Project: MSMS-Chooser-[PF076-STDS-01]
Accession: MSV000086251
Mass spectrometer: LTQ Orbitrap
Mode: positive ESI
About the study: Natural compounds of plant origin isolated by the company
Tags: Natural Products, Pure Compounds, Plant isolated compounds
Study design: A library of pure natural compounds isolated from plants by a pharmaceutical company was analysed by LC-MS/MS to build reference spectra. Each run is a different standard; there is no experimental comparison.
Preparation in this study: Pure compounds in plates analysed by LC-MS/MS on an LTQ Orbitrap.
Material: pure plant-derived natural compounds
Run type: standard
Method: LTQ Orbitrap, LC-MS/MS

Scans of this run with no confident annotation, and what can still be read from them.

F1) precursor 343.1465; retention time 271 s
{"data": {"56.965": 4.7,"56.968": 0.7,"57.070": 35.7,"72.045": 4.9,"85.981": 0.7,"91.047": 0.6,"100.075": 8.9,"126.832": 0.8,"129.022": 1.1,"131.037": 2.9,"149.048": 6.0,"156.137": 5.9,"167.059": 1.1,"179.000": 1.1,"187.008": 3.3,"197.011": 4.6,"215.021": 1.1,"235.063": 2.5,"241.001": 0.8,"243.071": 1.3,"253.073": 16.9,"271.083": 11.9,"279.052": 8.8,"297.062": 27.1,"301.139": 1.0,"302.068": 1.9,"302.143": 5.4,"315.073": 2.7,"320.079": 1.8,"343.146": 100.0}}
Small ions: 72.045 C3H6NO+, 57.070 C4H9+. Formula: undetermined. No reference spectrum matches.

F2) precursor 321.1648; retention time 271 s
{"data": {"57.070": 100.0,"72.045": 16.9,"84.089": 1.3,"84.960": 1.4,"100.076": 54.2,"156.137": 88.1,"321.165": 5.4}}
Small ions: 72.045 C3H6NO+, 57.070 C4H9+. Formula: undetermined. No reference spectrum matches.

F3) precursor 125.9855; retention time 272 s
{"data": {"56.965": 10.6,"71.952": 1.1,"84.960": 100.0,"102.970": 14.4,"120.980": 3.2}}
Likely calcium adduct ion: CaC3H4NO2+.

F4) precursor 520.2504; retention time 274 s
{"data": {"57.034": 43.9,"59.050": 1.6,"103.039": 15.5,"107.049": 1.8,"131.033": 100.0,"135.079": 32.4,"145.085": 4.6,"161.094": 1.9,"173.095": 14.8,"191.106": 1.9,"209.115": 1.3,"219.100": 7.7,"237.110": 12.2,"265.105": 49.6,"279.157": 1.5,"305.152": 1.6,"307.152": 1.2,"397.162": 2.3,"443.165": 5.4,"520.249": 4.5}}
Small ions: 103.039 C4H7O3+, 57.034 C3H5O+. Formula: undetermined. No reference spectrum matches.

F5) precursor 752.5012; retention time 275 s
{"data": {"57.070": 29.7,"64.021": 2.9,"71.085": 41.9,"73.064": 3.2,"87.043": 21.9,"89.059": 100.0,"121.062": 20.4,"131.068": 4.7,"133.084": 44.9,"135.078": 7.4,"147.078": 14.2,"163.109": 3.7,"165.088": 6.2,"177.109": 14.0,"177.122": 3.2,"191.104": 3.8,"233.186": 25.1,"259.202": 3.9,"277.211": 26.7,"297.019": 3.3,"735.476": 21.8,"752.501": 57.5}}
Losses from the precursor: NH3 to 735.476. Small ions: 89.059 C4H9O2+, 87.043 C4H7O2+, 71.085 C5H11+, 57.070 C4H9+. Commonly read as 89.059 (polyethylene glycol unit), though other structures fit. Formula: undetermined. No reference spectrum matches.

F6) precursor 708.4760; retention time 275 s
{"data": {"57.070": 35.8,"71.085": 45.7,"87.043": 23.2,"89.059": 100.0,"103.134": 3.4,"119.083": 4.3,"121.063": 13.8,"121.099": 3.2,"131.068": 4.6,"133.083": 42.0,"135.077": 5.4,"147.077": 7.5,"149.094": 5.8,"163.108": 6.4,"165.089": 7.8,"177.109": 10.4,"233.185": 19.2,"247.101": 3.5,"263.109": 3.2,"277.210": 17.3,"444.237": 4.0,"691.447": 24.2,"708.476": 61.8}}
Losses from the precursor: NH3 to 691.447. Small ions: 89.059 C4H9O2+, 87.043 C4H7O2+, 71.085 C5H11+, 57.070 C4H9+. Commonly read as 89.059 (polyethylene glycol unit), though other structures fit. Formula: undetermined. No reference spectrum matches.

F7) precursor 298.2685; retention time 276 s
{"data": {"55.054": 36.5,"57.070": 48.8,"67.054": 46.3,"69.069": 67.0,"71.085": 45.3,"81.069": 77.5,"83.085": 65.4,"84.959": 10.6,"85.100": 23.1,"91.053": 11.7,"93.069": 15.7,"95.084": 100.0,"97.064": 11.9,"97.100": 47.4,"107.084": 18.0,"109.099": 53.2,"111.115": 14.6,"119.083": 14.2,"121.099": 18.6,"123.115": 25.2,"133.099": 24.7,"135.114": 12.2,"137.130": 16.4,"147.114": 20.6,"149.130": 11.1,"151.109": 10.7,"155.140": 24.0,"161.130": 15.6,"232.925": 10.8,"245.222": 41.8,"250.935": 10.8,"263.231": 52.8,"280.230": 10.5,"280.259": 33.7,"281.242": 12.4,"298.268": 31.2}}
Losses from the precursor: NH3 to 281.242, H2O to 280.259, H2O + NH3 to 263.231. Small ions: 85.100 C6H13+, 83.085 C6H11+, 71.085 C5H11+, 69.069 C5H9+, 57.070 C4H9+, 55.054 C4H7+. Formula: undetermined. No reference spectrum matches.

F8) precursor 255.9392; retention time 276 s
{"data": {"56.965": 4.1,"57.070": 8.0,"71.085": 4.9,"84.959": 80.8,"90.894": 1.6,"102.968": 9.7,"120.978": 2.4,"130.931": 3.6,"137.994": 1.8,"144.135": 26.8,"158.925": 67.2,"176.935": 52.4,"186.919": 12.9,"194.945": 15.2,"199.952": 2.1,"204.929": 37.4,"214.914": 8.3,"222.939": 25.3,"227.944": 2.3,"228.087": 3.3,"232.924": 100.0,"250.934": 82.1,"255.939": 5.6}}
Likely inorganic or metal-containing ion.

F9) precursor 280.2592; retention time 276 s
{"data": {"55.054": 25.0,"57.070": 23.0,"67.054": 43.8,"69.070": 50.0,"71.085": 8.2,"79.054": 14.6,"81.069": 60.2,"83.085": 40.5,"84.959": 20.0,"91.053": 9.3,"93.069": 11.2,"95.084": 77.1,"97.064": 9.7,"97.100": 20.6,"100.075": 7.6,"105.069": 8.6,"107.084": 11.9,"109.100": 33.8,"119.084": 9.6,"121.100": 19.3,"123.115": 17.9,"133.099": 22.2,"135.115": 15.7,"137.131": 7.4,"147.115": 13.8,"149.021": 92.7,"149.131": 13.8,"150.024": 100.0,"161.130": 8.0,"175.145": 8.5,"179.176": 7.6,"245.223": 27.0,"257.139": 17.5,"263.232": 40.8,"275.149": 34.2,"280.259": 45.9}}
Losses from the precursor: NH3 to 263.232, H2O + NH3 to 245.223. Small ions: 71.085 C5H11+, 69.070 C5H9+, 57.070 C4H9+, 55.054 C4H7+. Formula: undetermined. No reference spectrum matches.

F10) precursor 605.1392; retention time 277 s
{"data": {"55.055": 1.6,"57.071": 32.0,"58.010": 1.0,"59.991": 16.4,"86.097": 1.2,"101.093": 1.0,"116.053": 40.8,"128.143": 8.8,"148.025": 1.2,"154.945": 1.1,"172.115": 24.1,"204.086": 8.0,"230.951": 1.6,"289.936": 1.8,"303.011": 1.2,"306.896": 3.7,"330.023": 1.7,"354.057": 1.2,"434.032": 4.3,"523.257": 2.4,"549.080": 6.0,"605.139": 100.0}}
Losses from the precursor: C4H8 to 549.080. Small ions: 128.143 C8H18N+, 57.071 C4H9+. Formula: undetermined. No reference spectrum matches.

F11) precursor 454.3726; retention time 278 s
{"data": {"59.050": 3.5,"71.086": 2.9,"85.102": 2.0,"87.044": 2.0,"89.060": [100.0, "C4H9O2+"],"133.086": [52.0, "C6H13O3+"],"177.112": [15.7, "C8H17O4+"],"195.122": 3.7,"235.917": 2.2,"239.149": 2.7,"283.174": [86.8, "C12H27O7+"],"326.128": 2.5,"362.116": 2.0,"385.108": 2.3,"389.897": 2.2,"437.346": [8.6, "C23H49O7+ (loss of NH3)"],"454.372": [8.2, "C23H52NO7+ precursor"]}}
Tentatively CCCCCCCCCCCOCCOCCOCCOCCOCCOCCO or a related isomer (C23H48O7, [M+NH4]+). Class: Organooxygen compounds.
Chance of each structure for C23H48O7 [M+NH4]+: CCCCCCCCCCCOCCOCCOCCOCCOCCOCCO (0.64); none of these (0.36)

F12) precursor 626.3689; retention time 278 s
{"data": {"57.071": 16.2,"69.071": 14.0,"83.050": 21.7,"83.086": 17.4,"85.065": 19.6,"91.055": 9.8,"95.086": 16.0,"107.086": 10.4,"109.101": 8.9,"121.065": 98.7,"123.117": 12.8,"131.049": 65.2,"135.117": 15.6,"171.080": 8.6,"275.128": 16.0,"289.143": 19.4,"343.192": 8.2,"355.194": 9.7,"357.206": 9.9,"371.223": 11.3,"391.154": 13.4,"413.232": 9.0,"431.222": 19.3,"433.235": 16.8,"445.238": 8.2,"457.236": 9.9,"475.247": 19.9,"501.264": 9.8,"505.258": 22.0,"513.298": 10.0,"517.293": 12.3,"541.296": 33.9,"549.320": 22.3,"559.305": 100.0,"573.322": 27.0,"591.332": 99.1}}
Losses from the precursor: H2O + NH3 to 591.332. Small ions: 107.086 C8H11+, 95.086 C7H11+, 91.055 C7H7+, 83.086 C6H11+, 69.071 C5H9+, 57.071 C4H9+. Formula: undetermined. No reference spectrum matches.

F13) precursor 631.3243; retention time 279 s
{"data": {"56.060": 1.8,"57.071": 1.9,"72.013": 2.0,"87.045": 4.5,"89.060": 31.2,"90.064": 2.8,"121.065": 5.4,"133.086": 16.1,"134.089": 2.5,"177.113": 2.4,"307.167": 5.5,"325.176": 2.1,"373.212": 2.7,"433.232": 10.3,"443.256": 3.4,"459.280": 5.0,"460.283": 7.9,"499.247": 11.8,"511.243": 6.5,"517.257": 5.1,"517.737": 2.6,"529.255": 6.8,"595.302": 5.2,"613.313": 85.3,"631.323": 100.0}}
Losses from the precursor: H2O to 613.313. Small ions: 89.060 C4H9O2+, 87.045 C4H7O2+. Commonly read as 89.060 (polyethylene glycol unit), though other structures fit. Formula candidates: C33H47N2O10+ (score 0.25, explains 91%). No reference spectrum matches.

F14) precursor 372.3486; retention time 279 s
{"data": {"57.071": [8.5, "C4H9+"],"67.055": 1.5,"69.071": 2.3,"71.087": [5.6, "C5H11+"],"73.029": 2.2,"81.071": 2.2,"83.087": 2.6,"85.102": 4.0,"91.054": 3.4,"95.086": 3.9,"97.102": 1.9,"109.102": 1.2,"152.063": 2.2,"165.070": 3.0,"166.078": 3.3,"242.109": 1.6,"247.053": 3.1,"261.068": 1.7,"265.062": 1.4,"283.264": [100.0, "C18H35O2+ (loss of C4H11NO)"],"355.110": 35.3,"372.348": [33.7, "C22H46NO3+ precursor"]}}
Tentatively 2-hexadecanoyloxyethyl-(2-hydroxyethyl)-dimethylazanium, CCCCCCCCCCCCCCCC(=O)OCC[N+](C)(C)CCO or a related isomer (C22H46NO3, [M]+).
Chance of each structure for C22H46NO3 [M]+: 2-hexadecanoyloxyethyl-(2-hydroxyethyl)-dimethylazanium, CCCCCCCCCCCCCCCC(=O)OCC[N+](C)(C)CCO (0.69); none of these (0.31)

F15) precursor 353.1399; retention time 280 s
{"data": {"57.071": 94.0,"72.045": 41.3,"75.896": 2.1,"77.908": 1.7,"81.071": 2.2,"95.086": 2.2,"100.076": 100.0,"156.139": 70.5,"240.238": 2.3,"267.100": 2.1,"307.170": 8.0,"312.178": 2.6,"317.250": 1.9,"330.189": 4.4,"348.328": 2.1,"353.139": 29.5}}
Small ions: 72.045 C3H6NO+, 57.071 C4H9+. Formula candidates: C22H17N4O+ (score 0.23, explains 71%); C21H22ClN2O+ (score 0.09, explains 71%). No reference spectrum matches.

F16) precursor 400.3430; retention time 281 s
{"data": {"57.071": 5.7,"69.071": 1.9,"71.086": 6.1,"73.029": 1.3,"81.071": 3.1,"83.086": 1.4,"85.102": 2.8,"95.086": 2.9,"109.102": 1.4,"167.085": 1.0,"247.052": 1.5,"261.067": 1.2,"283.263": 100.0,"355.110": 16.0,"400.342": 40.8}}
Formula candidates: C23H46NO4+ (score 0.83, explains 80%). If right, neutral C23H45NO4, [M+H]+. Under C23H46NO4+: peaks explained: 283.263 C18H35O2+, 71.086 C5H11+, 57.071 C4H9+. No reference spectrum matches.
